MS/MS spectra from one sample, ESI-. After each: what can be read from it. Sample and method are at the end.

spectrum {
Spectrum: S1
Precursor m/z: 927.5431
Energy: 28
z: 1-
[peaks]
pico m/z 255.2332, int. 100 (C16H31O2-)
pico m/z 452.2791, int. 37
pico m/z 927.5460, int. 28 (precursor)
pico m/z 196.0384, int. 9
pico m/z 256.2366, int. 6
pico m/z 300.9430, int. 5
pico m/z 300.9865, int. 5
pico m/z 78.9586, int. 4
pico m/z 214.0480, int. 3
pico m/z 453.2823, int. 3
pico m/z 112.9853, int. 2
}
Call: Tentative composition C42H86N2NaO14P2-. Another ion of the same compound would help confirm this. Retention 5.4 min.

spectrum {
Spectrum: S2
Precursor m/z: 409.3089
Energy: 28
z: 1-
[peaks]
pico m/z 409.3101, int. 100 (precursor)
pico m/z 145.0621, int. 42 (C5H9N2O3-)
pico m/z 127.0518, int. 37 (C5H7N2O2-)
pico m/z 347.3063, int. 29 (C22H39N2O- loss of CH2O3)
pico m/z 367.3234, int. 13
pico m/z 59.0141, int. 9 (C2H3O2-)
pico m/z 365.3451, int. 8
pico m/z 280.2644, int. 8 (C18H34NO- loss of C5H7NO3)
pico m/z 128.0357, int. 7 (C5H6NO3-)
pico m/z 293.2863, int. 6 (C20H37O- loss of C3H4N2O3)
pico m/z 112.9856, int. 5
pico m/z 365.3025, int. 5
pico m/z 109.0411, int. 5 (C5H5N2O-)
pico m/z 391.3153, int. 4
pico m/z 101.0722, int. 3 (C4H9N2O-)
pico m/z 337.2755, int. 3 (C21H37O3- loss of C2H4N2O)
pico m/z 145.0981, int. 2 (C6H13N2O2-)
pico m/z 66.9317, int. 2
pico m/z 251.0482, int. 2
pico m/z 58.0298, int. 2 (C2H4NO-)
pico m/z 68.9949, int. 2
}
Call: A weak lead: FA 18:1 amide of glutamine, C23H42N2O4, [M-H]-. Retention 5.4 min.

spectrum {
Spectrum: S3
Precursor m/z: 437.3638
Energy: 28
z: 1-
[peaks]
pico m/z 437.3655, int. 100 (precursor)
pico m/z 255.2334, int. 33 (C16H31O2- loss of C11H18O2)
pico m/z 393.3401, int. 4
pico m/z 181.0276, int. 3
pico m/z 256.2370, int. 3
pico m/z 419.3560, int. 2
pico m/z 78.9588, int. 2
pico m/z 300.9702, int. 2
pico m/z 57.0346, int. 2 (C3H5O-)
pico m/z 59.0141, int. 1 (C2H3O2-)
pico m/z 112.9860, int. 1
pico m/z 118.0644, int. 1
pico m/z 364.8785, int. 1
pico m/z 74.0017, int. 1
pico m/z 236.0801, int. 1
pico m/z 70.9464, int. 1
pico m/z 80.0540, int. 1
}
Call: Ion formula C27H49O4-; adduct and structure open. This scan alone may not settle the call. Retention 5.5 min.

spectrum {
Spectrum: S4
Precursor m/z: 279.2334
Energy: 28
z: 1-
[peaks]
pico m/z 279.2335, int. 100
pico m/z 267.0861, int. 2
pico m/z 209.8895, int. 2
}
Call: Tentative composition C18H31O2-. This scan alone may not settle the call. Retention 5.5 min.

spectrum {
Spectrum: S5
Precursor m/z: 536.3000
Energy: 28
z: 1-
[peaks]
pico m/z 101.0247, int. 100 (C4H5O3-)
pico m/z 255.2331, int. 46 (C16H31O2-)
pico m/z 536.3021, int. 26 (precursor)
pico m/z 452.2788, int. 13 (C21H43NO7P- loss of C4H4O2)
pico m/z 281.2498, int. 5 (C18H33O2-)
pico m/z 196.0378, int. 5 (C5H11NO5P-)
pico m/z 57.0348, int. 3
pico m/z 140.0121, int. 3
pico m/z 78.9587, int. 3
pico m/z 61.9881, int. 2
pico m/z 256.2375, int. 2
}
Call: Likely the lipid PE 20:1;O (C25H48NO9P, [M-H]-). Retention 5.5 min.

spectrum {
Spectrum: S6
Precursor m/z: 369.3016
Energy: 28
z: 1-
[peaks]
pico m/z 369.3028, int. 100 (precursor)
pico m/z 351.2919, int. 32 (C22H39O3- loss of H2O)
pico m/z 212.8381, int. 8
pico m/z 307.2993, int. 7
pico m/z 300.9728, int. 4
pico m/z 59.0143, int. 4 (C2H3O2-)
pico m/z 307.2640, int. 2 (C20H35O2- loss of C2H6O2)
pico m/z 87.0092, int. 2 (C3H3O3-)
pico m/z 57.0348, int. 2 (C3H5O-)
pico m/z 352.2943, int. 2
pico m/z 138.1032, int. 2
pico m/z 83.0287, int. 2
pico m/z 300.9381, int. 2
}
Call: Ion formula C22H41O4-; adduct and structure open. Likely class: Fatty Acyls. This scan alone may not settle the call. Retention 5.6 min.

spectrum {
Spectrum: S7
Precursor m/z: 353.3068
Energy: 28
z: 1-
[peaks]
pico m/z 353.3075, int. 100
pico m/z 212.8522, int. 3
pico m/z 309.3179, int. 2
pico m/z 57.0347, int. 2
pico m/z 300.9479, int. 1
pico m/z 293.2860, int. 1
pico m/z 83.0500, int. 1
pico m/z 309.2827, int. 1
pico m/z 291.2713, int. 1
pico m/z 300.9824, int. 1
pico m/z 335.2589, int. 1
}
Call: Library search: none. No confident formula. Mass differences fit CO2 to 309.3179, C2H4O2 to 293.2860. Low-mass fragments fit 83.0500 C5H7O-, 57.0347 C3H5O-. Retention 5.6 min.

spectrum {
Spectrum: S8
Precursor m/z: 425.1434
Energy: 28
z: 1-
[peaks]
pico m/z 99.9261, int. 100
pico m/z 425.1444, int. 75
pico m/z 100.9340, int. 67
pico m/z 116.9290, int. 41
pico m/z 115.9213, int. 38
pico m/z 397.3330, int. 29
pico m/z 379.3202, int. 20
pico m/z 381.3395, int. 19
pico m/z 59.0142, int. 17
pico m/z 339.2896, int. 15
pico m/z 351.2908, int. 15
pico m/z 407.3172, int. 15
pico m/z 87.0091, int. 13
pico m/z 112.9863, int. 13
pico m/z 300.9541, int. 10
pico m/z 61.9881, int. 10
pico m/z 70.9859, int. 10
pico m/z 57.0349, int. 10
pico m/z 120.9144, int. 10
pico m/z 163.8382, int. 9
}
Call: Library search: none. No confident formula. Low-mass fragments fit 87.0091 C3H3O3-, 59.0142 C2H3O2-, 57.0349 C3H5O-. Retention 5.6 min.

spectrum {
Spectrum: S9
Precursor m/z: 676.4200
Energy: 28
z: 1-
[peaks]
pico m/z 215.1291, int. 100 (C11H19O4-)
pico m/z 281.2492, int. 45 (C18H33O2-)
pico m/z 676.4202, int. 44 (precursor)
pico m/z 61.9881, int. 10
pico m/z 255.2330, int. 8 (C16H31O2-)
pico m/z 140.0121, int. 4 (C2H7NO4P-)
pico m/z 78.9587, int. 4 (O3P-)
pico m/z 112.9860, int. 4
pico m/z 111.0817, int. 4
pico m/z 109.0662, int. 3
pico m/z 196.0376, int. 3
pico m/z 216.1322, int. 3
pico m/z 480.3106, int. 3
pico m/z 616.3622, int. 2
pico m/z 281.2144, int. 2
pico m/z 282.2525, int. 2
}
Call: Tentative composition C34H63NO10P-. Retention 5.7 min.

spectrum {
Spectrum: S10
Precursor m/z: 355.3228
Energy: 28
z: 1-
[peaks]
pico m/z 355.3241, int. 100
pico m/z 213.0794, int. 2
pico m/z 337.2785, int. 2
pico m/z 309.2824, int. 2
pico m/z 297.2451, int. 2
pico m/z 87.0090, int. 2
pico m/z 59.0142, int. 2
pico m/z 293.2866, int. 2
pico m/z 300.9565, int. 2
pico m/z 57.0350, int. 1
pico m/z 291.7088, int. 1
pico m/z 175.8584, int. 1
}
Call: Tentative composition C22H43O3-. Retention 5.7 min.

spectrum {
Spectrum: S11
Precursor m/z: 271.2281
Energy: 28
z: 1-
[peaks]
pico m/z 59.0141, int. 100 (C2H3O2-)
pico m/z 271.2281, int. 95 (precursor)
}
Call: Tentative composition C16H31O3-. Retention 5.7 min.

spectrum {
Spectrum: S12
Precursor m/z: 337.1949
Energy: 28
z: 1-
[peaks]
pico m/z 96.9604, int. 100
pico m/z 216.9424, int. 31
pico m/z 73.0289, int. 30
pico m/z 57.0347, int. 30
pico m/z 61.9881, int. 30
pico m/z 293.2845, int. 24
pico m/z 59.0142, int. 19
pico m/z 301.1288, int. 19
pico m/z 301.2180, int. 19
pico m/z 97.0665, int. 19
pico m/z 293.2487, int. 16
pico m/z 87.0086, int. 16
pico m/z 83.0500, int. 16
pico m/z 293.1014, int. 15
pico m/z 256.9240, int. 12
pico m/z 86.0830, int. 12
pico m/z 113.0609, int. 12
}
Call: Ion formula C20H30ClO2-; adduct and structure open. Another ion of the same compound would help confirm this. Retention 5.7 min.

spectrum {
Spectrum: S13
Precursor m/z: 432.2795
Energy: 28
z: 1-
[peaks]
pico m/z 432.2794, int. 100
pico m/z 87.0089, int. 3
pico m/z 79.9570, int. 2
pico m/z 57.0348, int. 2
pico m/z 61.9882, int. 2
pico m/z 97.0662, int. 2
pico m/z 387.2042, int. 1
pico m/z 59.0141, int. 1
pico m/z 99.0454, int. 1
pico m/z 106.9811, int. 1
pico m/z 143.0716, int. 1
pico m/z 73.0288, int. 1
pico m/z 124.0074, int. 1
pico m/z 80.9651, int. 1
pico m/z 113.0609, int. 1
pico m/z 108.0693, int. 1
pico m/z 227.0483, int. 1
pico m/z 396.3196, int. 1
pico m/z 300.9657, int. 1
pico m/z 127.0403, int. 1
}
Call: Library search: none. Candidate ion formulas, none certain: C22H42NO5S-, score 0.50. Low-mass fragments fit 143.0716 C7H11O3-, 127.0403 C6H7O3-, 113.0609 C6H9O2-, 99.0454 C5H7O2-, 97.0662 C6H9O-, 87.0089 C3H3O3-, 59.0141 C2H3O2-, 57.0348 C3H5O-. Retention 5.8 min.

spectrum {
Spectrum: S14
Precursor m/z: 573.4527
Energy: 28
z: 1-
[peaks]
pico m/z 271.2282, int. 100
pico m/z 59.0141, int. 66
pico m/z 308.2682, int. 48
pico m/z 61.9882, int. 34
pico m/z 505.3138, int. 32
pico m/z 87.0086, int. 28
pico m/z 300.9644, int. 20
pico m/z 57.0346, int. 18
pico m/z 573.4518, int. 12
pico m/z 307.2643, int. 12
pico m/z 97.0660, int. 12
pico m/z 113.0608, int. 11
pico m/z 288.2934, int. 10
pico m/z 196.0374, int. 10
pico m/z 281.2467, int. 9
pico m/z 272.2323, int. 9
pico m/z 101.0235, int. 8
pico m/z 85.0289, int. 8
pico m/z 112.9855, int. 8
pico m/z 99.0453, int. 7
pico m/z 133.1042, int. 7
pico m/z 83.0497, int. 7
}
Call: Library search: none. No confident formula. Low-mass fragments fit 113.0608 C6H9O2-, 99.0453 C5H7O2-, 97.0660 C6H9O-, 87.0086 C3H3O3-, 59.0141 C2H3O2-, 57.0346 C3H5O-. Retention 5.8 min.

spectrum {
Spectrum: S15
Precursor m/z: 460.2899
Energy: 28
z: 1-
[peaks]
pico m/z 460.2909, int. 100 (precursor)
pico m/z 148.0441, int. 46 (C5H10NO2S-)
pico m/z 61.9883, int. 12
pico m/z 412.2878, int. 8 (C26H38NO3- loss of CH4S)
pico m/z 354.2818, int. 5 (C24H36NO- loss of C3H6O2S)
pico m/z 300.9661, int. 5
pico m/z 87.0088, int. 4 (C3H3O3-)
pico m/z 57.0348, int. 4 (C3H5O-)
pico m/z 59.0141, int. 4 (C2H3O2-)
pico m/z 99.0452, int. 3 (C5H7O2-)
pico m/z 296.9065, int. 2
pico m/z 125.1006, int. 2
pico m/z 191.1314, int. 2
}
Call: Tentative composition C27H42NO3S-. Likely class: Carboxylic acids and derivatives. Retention 5.8 min.

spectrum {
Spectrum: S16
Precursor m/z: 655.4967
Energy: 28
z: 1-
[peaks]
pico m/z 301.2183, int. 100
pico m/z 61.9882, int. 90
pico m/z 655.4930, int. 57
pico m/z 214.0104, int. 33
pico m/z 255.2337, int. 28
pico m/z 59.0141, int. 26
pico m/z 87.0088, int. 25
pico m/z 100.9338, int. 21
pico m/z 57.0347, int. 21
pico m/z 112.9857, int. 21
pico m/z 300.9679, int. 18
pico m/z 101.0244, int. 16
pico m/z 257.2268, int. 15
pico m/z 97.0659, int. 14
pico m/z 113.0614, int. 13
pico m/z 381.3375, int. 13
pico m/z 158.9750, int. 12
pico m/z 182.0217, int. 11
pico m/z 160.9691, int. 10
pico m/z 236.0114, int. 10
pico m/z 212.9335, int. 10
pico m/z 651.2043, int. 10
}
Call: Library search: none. No confident formula. Low-mass fragments fit 113.0614 C6H9O2-, 101.0244 C4H5O3-, 97.0659 C6H9O-, 87.0088 C3H3O3-, 59.0141 C2H3O2-, 57.0347 C3H5O-. Retention 5.8 min.

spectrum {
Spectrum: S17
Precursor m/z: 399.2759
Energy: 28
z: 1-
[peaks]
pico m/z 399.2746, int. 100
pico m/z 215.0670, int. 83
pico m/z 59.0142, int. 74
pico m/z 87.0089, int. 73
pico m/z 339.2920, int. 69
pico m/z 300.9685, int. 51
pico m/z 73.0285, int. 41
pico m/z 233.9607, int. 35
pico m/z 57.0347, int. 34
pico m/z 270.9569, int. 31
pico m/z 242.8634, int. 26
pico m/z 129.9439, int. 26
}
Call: Tentative composition C22H39O6-. Retention 5.8 min.

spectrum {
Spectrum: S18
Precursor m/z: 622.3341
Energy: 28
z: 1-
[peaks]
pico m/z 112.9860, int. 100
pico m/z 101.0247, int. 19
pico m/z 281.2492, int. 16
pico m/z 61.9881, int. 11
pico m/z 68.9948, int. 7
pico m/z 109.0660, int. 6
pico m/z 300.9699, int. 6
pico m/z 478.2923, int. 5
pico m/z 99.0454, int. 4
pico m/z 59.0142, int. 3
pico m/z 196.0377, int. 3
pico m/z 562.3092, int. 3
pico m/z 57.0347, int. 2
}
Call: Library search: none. No confident formula. Low-mass fragments fit 109.0660 C7H9O-, 101.0247 C4H5O3-. Retention 5.8 min.

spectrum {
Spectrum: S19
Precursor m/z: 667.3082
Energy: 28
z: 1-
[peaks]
pico m/z 599.3205, int. 100
pico m/z 283.2648, int. 50 (C18H35O2-)
pico m/z 152.9963, int. 33
pico m/z 241.0119, int. 23
pico m/z 315.0502, int. 13
pico m/z 600.3215, int. 12
pico m/z 61.9881, int. 9
pico m/z 112.9858, int. 7 (C2H2NaO4-)
pico m/z 158.9763, int. 5
pico m/z 78.9585, int. 5 (O3P-)
pico m/z 57.0347, int. 5 (C3H5O-)
pico m/z 59.0141, int. 5 (C2H3O2-)
pico m/z 100.9339, int. 4
pico m/z 419.2567, int. 4
pico m/z 284.2677, int. 3
pico m/z 87.0088, int. 3
pico m/z 599.4818, int. 3
pico m/z 599.2065, int. 3
pico m/z 68.9951, int. 2
pico m/z 255.2319, int. 2
pico m/z 115.9212, int. 2
}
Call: A weak lead: LPI 18:0, C27H53O12P, [M-H+HCOONa]-. Another ion of the same compound would help confirm this. Retention 5.8 min.

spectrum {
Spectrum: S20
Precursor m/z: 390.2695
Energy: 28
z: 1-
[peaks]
pico m/z 390.2696, int. 100 (precursor)
pico m/z 79.9570, int. 2
pico m/z 106.9812, int. 1 (C2H3O3S-)
pico m/z 124.0079, int. 1 (C2H6NO3S-)
pico m/z 80.9649, int. 1 (HO3S-)
}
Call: Tentatively Tau-C18:0, CCCCCCCCCCCCCCCCCC(=O)NCCS(=O)(=O)O or a related isomer (C20H41NO4S, [M-H]-). Likely class: Fatty Acyls. Retention 5.9 min.
Ranked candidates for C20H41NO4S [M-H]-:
  60% Tau-C18:0, CCCCCCCCCCCCCCCCCC(=O)NCCS(=O)(=O)O
  40% none of these

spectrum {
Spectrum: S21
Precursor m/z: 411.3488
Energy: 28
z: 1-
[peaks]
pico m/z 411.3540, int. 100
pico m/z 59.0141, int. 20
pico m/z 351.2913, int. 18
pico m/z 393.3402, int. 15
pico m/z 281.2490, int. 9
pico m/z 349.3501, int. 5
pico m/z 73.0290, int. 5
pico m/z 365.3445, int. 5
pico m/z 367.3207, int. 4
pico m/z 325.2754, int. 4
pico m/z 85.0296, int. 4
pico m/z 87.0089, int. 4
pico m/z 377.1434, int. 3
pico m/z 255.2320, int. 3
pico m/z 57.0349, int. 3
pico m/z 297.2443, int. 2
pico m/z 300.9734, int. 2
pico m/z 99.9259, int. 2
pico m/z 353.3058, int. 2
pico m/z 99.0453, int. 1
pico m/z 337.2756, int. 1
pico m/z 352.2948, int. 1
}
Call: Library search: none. No confident formula. Low-mass fragments fit 99.0453 C5H7O2-, 87.0089 C3H3O3-, 85.0296 C4H5O2-, 59.0141 C2H3O2-, 57.0349 C3H5O-. The spectrum may be mixed. Retention 5.9 min.

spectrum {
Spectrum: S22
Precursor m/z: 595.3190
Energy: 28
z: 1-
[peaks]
pico m/z 78.9587, int. 100 (O3P-)
pico m/z 595.3201, int. 79 (precursor)
pico m/z 357.0900, int. 45 (C11H22N2O7PS-)
pico m/z 96.9699, int. 19 (H2O4P-)
pico m/z 59.0141, int. 6 (C2H3O2-)
pico m/z 297.2444, int. 3
pico m/z 323.1033, int. 3
pico m/z 87.0089, int. 3
pico m/z 57.0347, int. 2
}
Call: Tentatively hexadecanoyl-4'-phosphopantetheine, CCCCCCCCCCCCCCCC(=O)SCCNC(=O)CCNC(=O)C(O)C(C)(C)COP(=O)(O)O or a related isomer (C27H53N2O8PS, [M-H]-). Retention 5.9 min.
Ranked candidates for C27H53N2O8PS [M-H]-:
  52% hexadecanoyl-4'-phosphopantetheine, CCCCCCCCCCCCCCCC(=O)SCCNC(=O)CCNC(=O)C(O)C(C)(C)COP(=O)(O)O
  48% none of these

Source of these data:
Sample origin: Mus musculus
Mass spectrometer: Thermo Q Exactive HF hybrid Orbitrap
Material: liver
Medium: standard chow diet
Project: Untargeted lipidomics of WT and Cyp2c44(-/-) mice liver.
